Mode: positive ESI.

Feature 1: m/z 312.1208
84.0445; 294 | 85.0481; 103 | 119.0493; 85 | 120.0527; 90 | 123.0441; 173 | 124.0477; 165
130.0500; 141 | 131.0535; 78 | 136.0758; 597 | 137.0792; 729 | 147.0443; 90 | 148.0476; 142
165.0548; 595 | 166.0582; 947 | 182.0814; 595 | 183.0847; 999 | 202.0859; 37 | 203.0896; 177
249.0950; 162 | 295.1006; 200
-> Small ions: 136.0758 C8H10NO+, 130.0500 C5H8NO3+, 123.0441 C7H7O2+, 84.0445 C4H6NO+. Often a marker: 136.0758 (tyrosine immonium), 84.0445 (glutamate or glutamine fragment); isomers are possible. The spectrum may be mixed. Eluted at 227 s. Energy setting: 32.

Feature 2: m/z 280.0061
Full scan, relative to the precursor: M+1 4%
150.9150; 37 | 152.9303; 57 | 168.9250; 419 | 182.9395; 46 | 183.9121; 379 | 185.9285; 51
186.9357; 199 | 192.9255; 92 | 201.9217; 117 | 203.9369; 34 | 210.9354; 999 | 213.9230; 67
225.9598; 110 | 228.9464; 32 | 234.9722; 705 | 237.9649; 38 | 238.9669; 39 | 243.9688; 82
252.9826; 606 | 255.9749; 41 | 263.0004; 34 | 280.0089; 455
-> Likely inorganic or metal-containing ion. Eluted at 229 s. Energy setting: 32.

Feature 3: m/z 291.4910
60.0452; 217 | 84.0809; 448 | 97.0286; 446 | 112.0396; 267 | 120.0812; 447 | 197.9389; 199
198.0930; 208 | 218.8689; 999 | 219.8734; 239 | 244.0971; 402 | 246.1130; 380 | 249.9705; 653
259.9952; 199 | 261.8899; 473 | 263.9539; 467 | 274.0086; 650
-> Small ions: 84.0809 C5H10N+. Often a marker: 84.0809 (lysine or pipecolate immonium); isomers are possible. The spectrum may be mixed. Eluted at 229 s. Energy setting: 32.

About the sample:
Organism: Homo sapiens
Mass spectrometer: Thermo Q Exactive HF-X Orbitrap
Study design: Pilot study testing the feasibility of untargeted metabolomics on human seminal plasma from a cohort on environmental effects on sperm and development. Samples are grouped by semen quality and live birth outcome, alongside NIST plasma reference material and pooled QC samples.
Birth outcome: Live birth
Clinical group: low semen quality
Material: seminal plasma
Sample: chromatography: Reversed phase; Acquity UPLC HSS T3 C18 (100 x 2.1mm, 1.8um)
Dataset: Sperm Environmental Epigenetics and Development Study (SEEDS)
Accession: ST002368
